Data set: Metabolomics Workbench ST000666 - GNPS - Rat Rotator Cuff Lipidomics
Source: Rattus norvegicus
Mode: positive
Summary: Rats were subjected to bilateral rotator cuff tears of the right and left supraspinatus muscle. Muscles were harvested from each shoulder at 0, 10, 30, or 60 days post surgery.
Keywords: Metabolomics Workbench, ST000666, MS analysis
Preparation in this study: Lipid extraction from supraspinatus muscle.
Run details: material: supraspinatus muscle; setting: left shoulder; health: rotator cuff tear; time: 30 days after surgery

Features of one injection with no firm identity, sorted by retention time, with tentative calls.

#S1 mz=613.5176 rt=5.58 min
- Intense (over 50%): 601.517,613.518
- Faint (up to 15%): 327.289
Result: Tentative formulas, best first: C40H69O4+ 0.63. The first would be C40H68O4 as [M+H]+.

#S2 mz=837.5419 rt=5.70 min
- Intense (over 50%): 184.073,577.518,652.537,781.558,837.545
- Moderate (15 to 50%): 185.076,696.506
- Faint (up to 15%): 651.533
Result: Ion formula probably C46H79NO10P+. The selected precursor is its M+1 isotope peak.

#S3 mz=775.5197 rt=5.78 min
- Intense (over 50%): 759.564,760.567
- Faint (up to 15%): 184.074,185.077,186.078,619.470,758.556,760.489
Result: Ion formula probably C45H76O8P+. This ion alone may not settle the call. Some main peaks are unassigned, so the spectrum may be mixed.
